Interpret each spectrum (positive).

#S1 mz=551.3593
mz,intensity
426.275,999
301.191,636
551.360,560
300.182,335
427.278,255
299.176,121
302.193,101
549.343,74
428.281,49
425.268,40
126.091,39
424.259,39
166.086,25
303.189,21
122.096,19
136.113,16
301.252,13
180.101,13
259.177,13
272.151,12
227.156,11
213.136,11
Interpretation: Best ion formula, uncertain: C32H47N4O4+. Estimated probability 0.50. RT = 369 s.
Peak assignments: 299.176 = C18H23N2O2+; 551.360 = C32H47N4O4+ precursor

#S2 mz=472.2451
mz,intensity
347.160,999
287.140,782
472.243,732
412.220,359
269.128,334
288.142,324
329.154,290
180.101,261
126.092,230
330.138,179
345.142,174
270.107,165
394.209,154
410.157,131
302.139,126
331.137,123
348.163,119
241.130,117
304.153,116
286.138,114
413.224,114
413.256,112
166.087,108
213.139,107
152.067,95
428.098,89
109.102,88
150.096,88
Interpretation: C25H34N3O6+; most likely C25H33N3O6 as [M+H]+. No structure assigned. Likely class: Tetrapyrroles and derivatives. Estimated probability 0.86. RT = 347 s.
Peak assignments: 109.102 = C8H13+; 126.092 = C7H12NO+; 152.067 = C3H10N3O4+; 166.087 = C9H12NO2+; 180.101 = C10H14NO2+; 213.139 = C14H17N2+; 269.128 = C16H17N2O2+; 270.107 = C11H16N3O5+; 286.138 = C12H20N3O5+; 287.140 = C16H19N2O3+; 302.139 = C17H20NO4+; 329.154 = C23H21O2+; 330.138 = C18H20NO5+; 345.142 = C18H21N2O5+; 347.160 = C18H23N2O5+; 412.220 = C23H30N3O4+ (loss of C2H4O2); 472.243 = C25H34N3O6+ precursor

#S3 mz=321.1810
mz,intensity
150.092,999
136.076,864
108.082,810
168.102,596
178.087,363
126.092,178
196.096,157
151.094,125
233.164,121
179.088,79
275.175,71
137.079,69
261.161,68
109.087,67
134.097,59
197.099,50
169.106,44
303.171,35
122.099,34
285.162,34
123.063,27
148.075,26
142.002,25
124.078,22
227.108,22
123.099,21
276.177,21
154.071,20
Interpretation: C17H25N2O4+; most likely C17H24N2O4 as [M+H]+. No structure assigned. Estimated probability 0.89. RT = 305 s.
Peak assignments: 108.082 = C7H10N+; 126.092 = C7H12NO+; 134.097 = C9H12N+; 136.076 = C8H10NO+; 150.092 = C9H12NO+; 168.102 = C9H14NO2+; 178.087 = C10H12NO2+; 196.096 = C10H14NO3+; 233.164 = C14H21N2O+ (loss of C3H4O3); 261.161 = C15H21N2O2+ (loss of C2H4O2); 275.175 = C16H23N2O2+ (loss of CH2O2)

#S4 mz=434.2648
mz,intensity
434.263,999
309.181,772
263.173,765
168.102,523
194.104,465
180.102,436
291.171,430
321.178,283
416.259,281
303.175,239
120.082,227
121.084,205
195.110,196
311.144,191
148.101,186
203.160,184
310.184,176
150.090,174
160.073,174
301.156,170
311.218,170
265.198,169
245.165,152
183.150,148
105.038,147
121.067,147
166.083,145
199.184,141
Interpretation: Ion formula C23H36N3O5+; adduct and structure open. A better scan would help confirm this. Estimated probability 0.92. RT = 311 s.
Peak assignments: 120.082 = C8H10N+; 150.090 = C9H12NO+; 166.083 = C4H12N3O4+; 168.102 = C9H14NO2+; 180.102 = C10H14NO2+; 183.150 = C10H19N2O+; 194.104 = C7H16NO5+; 245.165 = C15H21N2O+; 291.171 = C16H23N2O3+; 303.175 = C22H23O+; 309.181 = C16H25N2O4+; 311.218 = C18H31O4+; 321.178 = C17H25N2O4+; 416.259 = C23H34N3O4+ (loss of H2O); 434.263 = C23H36N3O5+ precursor

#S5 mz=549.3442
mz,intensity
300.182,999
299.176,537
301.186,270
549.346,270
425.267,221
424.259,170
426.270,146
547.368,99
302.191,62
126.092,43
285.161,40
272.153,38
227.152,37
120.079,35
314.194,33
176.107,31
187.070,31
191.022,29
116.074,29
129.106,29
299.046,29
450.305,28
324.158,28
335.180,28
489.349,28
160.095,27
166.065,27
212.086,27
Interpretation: C32H45N4O4+; most likely C32H44N4O4 as [M+H]+. No structure assigned. A better scan would help confirm this. Estimated probability 0.71. RT = 360 s.
Peak assignments: 126.092 = C7H12NO+; 425.267 = C27H37O4+; 549.346 = C32H45N4O4+ precursor

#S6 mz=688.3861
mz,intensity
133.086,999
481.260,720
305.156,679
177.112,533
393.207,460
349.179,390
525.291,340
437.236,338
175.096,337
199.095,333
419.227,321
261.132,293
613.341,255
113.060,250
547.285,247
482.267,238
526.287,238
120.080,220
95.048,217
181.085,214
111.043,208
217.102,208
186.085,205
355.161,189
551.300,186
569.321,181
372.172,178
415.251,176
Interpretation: Tentative formulas, best first: C41H54NO8+ (96% of fragment height). RT = 301 s

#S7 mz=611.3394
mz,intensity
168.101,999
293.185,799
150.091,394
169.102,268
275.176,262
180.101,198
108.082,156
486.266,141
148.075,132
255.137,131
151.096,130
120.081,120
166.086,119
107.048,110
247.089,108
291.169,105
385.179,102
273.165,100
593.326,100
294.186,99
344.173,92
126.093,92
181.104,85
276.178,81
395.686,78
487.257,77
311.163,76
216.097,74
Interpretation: C33H47N4O7+; most likely C33H46N4O7 as [M+H]+. No structure assigned. Likely class: Tetrapyrroles and derivatives. A better scan would help confirm this. Estimated probability 0.79. RT = 385 s.
Peak assignments: 107.048 = C7H7O+; 108.082 = C7H10N+; 120.081 = C8H10N+; 126.093 = C7H12NO+; 148.075 = C9H10NO+; 150.091 = C9H12NO+; 166.086 = C9H12NO2+; 168.101 = C9H14NO2+; 180.101 = C10H14NO2+; 216.097 = C8H14N3O4+; 247.089 = C16H11N2O+; 273.165 = C21H21+; 275.176 = C16H23N2O2+; 385.179 = C21H25N2O5+; 486.266 = C31H36NO4+

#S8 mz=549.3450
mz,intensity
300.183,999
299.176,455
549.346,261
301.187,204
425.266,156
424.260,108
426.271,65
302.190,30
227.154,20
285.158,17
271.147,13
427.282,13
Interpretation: C32H45N4O4+; most likely C32H44N4O4 as [M+H]+. No structure assigned. A better scan would help confirm this. Estimated probability 0.87. RT = 364 s.
Peak assignments: 425.266 = C27H37O4+; 549.346 = C32H45N4O4+ precursor

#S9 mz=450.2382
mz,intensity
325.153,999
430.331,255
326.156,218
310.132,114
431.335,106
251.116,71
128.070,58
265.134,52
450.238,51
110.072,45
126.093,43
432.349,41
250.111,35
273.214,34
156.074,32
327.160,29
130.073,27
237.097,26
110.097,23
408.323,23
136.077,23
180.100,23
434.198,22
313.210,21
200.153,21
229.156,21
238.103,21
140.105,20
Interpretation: Tentative formulas, best first: C26H32N3O4+ (75% of fragment height). RT = 337 s

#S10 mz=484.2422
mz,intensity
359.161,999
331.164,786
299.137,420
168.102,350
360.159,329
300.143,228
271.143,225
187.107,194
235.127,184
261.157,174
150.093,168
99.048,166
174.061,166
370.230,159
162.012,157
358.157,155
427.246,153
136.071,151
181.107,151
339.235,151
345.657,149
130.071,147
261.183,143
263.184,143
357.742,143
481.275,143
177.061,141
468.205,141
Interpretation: Ion formula C26H34N3O6+; adduct and structure open. Likely class: Tetrapyrroles and derivatives. A better scan would help confirm this. Estimated probability 0.93. RT = 344 s.
Peak assignments: 136.071 = C3H10N3O3+; 150.093 = C9H12NO+; 168.102 = C9H14NO2+; 181.107 = C7H17O5+; 187.107 = C8H15N2O3+; 235.127 = C9H19N2O5+; 263.184 = C13H27O5+; 271.143 = C16H19N2O2+; 300.143 = C14H22NO6+; 331.164 = C18H23N2O4+; 339.235 = C23H31O2+

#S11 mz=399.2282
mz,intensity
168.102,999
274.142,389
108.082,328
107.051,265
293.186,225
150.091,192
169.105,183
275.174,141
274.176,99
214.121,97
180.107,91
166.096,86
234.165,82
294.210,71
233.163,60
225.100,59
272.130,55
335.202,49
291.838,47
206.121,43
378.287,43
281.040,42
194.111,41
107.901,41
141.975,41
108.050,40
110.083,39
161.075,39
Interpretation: C23H31N2O4+; most likely C23H30N2O4 as [M+H]+. No structure assigned. Estimated probability 0.80. RT = 366 s.
Peak assignments: 107.051 = C7H7O+; 108.082 = C7H10N+; 150.091 = C9H12NO+; 168.102 = C9H14NO2+; 214.121 = C14H16NO+; 272.130 = C16H18NO3+; 274.142 = C16H20NO3+; 275.174 = C16H23N2O2+; 293.186 = C16H25N2O3+

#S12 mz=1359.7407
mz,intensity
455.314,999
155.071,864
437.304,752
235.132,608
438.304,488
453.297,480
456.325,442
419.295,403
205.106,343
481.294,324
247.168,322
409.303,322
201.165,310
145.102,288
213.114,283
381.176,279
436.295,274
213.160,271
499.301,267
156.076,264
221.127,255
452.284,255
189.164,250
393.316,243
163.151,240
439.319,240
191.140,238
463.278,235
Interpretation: [M+H]+ of C72H110O24; probably Coreanoside F1, CC1CCC2(C(=O)OC3OC(CO)C(O)C(O)C3O)CCC3(C)C(=CCC4C5(C)CC(O)C(O)C(C)(C(=O)OC6C(O)CC7(C)C(CCC8(C)C7CC=C7C9C(C(=O)OC%10OC(CO)C(O)C(O)C%10O)(CCC(C)C9(C)O)CCC78C)C6(CO)C(=O)O)C5CCC43C)C2C1(C)O or a near isomer. Estimated probability 0.74. RT = 386 s.
Chance of each structure for C72H110O24 [M+H]+: 0.37 Coreanoside F1, CC1CCC2(C(=O)OC3OC(CO)C(O)C(O)C3O)CCC3(C)C(=CCC4C5(C)CC(O)C(O)C(C)(C(=O)OC6C(O)CC7(C)C(CCC8(C)C7CC=C7C9C(C(=O)OC%10OC(CO)C(O)C(O)C%10O)(CCC(C)C9(C)O)CCC78C)C6(CO)C(=O)O)C5CCC43C)C2C1(C)O; 0.05 CC1(C)CCC2(C(=O)OC3OC(CO)C(O)C(O)C3O)CCC3(C)C(=CCC4C5(C)CC(O)C(O)C(C)(C(=O)OC6C(O)CC7(C)C(CCC8(C)C7CC=C7C9C(O)C(C)(C)CCC9(C(=O)OC9OC(CO)C(O)C(O)C9O)CCC78C)C6(CO)C(=O)O)C5CCC43C)C2C1O; 0.58 not listed
Peak assignments: 145.102 = C11H13+; 155.071 = C8H11O3+; 189.164 = C14H21+; 201.165 = C15H21+; 205.106 = C9H17O5+; 213.114 = C11H17O4+; 235.132 = C14H19O3+; 247.168 = C16H23O2+; 381.176 = C16H29O10+; 393.316 = C28H41O+; 419.295 = C29H39O2+; 437.304 = C29H41O3+; 439.319 = C29H43O3+; 453.297 = C29H41O4+; 455.314 = C29H43O4+

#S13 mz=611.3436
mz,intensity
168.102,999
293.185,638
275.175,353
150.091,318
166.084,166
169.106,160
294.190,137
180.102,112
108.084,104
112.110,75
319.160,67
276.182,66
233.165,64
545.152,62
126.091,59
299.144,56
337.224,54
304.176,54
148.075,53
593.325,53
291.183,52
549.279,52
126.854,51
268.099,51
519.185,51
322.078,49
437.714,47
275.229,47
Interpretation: C33H47N4O7+; most likely C33H46N4O7 as [M+H]+. No structure assigned. Likely class: Tetrapyrroles and derivatives. Estimated probability 0.81. RT = 387 s.
Peak assignments: 112.110 = C7H14N+; 126.091 = C7H12NO+; 148.075 = C9H10NO+; 150.091 = C9H12NO+; 168.102 = C9H14NO2+; 180.102 = C10H14NO2+; 233.165 = C14H21N2O+; 268.099 = C16H14NO3+; 275.175 = C16H23N2O2+; 276.182 = C13H26NO5+; 299.144 = C22H19O+; 304.176 = C14H26NO6+; 319.160 = C12H23N4O6+

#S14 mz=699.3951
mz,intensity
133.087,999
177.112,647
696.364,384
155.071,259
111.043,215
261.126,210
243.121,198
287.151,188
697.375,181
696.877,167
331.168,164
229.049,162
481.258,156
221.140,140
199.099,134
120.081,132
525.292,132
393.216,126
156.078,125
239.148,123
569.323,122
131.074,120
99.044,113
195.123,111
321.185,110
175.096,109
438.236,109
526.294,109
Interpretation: Tentative formulas, best first: C36H59O13+ (87% of fragment height). RT = 304 s

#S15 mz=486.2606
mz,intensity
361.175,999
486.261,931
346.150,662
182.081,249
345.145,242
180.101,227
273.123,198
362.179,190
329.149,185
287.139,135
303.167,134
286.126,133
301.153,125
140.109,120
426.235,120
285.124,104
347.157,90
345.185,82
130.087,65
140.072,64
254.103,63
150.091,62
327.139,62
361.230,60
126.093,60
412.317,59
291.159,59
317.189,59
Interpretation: C26H36N3O6+; most likely C26H35N3O6 as [M+H]+. No structure assigned. Estimated probability 0.73. RT = 374 s.
Peak assignments: 130.087 = C6H12NO2+; 140.072 = C7H10NO2+; 140.109 = C8H14NO+; 150.091 = C9H12NO+; 180.101 = C10H14NO2+; 182.081 = C9H12NO3+; 254.103 = C12H16NO5+; 273.123 = C15H17N2O3+; 285.124 = C16H17N2O3+; 286.126 = C13H20NO6+; 287.139 = C16H19N2O3+; 291.159 = C17H23O4+; 301.153 = C17H21N2O3+; 327.139 = C23H19O2+; 329.149 = C18H21N2O4+; 347.157 = C18H23N2O5+; 361.175 = C19H25N2O5+; 426.235 = C24H32N3O4+ (loss of C2H4O2); 486.261 = C26H36N3O6+ precursor

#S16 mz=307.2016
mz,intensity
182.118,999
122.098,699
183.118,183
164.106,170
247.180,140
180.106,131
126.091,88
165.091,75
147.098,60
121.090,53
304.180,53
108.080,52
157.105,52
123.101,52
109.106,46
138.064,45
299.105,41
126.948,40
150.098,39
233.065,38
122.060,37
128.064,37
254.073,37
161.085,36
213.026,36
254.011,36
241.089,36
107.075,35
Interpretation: Best ion formula, uncertain: C17H27N2O3+. Estimated probability 0.51. RT = 345 s.
Peak assignments: 108.080 = C7H10N+; 122.098 = C8H12N+; 126.091 = C7H12NO+; 164.106 = C10H14NO+; 165.091 = C10H13O2+; 182.118 = C10H16NO2+; 247.180 = C15H23N2O+ (loss of C2H4O2)

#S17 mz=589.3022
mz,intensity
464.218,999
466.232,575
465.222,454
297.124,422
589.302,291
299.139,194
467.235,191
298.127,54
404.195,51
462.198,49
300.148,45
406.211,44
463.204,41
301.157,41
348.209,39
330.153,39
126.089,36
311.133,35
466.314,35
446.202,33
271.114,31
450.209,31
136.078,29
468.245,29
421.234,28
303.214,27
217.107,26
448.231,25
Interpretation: C33H41N4O6+; most likely C33H40N4O6 as [M+H]+. No structure assigned. Likely class: Tetrapyrroles and derivatives. Estimated probability 0.75. RT = 364 s.
Chance of each structure for C33H40N4O6 [M+H]+: 0.44 CCC1=C(C)C(C=c2[nH]c(=Cc3[nH]c(CC4NC(=O)C(C)=C4CC)c(C)c3CCC(=O)O)c(CCC(=O)O)c2C)=NC1=O; 0.56 not listed
Peak assignments: 297.124 = C17H17N2O3+; 299.139 = C17H19N2O3+; 404.195 = C24H26N3O3+; 406.211 = C24H28N3O3+; 462.198 = C26H28N3O5+; 463.204 = C30H27N2O3+; 466.232 = C26H32N3O5+; 589.302 = C33H41N4O6+ precursor

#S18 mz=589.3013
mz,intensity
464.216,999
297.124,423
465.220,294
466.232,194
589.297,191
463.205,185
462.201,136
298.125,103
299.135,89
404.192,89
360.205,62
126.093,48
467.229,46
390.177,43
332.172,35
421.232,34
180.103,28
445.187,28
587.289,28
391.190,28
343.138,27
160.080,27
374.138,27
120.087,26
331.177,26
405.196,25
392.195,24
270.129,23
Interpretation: C33H41N4O6+; most likely C33H40N4O6 as [M+H]+. No structure assigned. Likely class: Tetrapyrroles and derivatives. Estimated probability 0.81. RT = 376 s.
Chance of each structure for C33H40N4O6 [M+H]+: 0.47 CCC1=C(C)C(C=c2[nH]c(=Cc3[nH]c(CC4NC(=O)C(C)=C4CC)c(C)c3CCC(=O)O)c(CCC(=O)O)c2C)=NC1=O; 0.53 not listed
Peak assignments: 126.093 = C7H12NO+; 299.135 = C12H19N4O5+; 462.201 = C26H28N3O5+; 463.205 = C30H27N2O3+; 464.216 = C26H30N3O5+; 466.232 = C26H32N3O5+; 589.297 = C33H41N4O6+ precursor

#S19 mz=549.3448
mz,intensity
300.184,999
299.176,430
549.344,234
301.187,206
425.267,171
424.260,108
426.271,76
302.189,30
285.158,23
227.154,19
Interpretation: C32H45N4O4+; most likely C32H44N4O4 as [M+H]+. No structure assigned. A better scan would help confirm this. Estimated probability 0.85. RT = 363 s.
Peak assignments: 299.176 = C18H23N2O2+; 425.267 = C27H37O4+; 549.344 = C32H45N4O4+ precursor

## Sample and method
Organism or sample type: Homo sapiens
MS platform: maXis
Study design: MS/MS data were collected from human stool samples in a time course study.
Run details: method: maXis instrument, MS/MS; material: stool
Dataset: Human Stool Study from Human Stool
Repository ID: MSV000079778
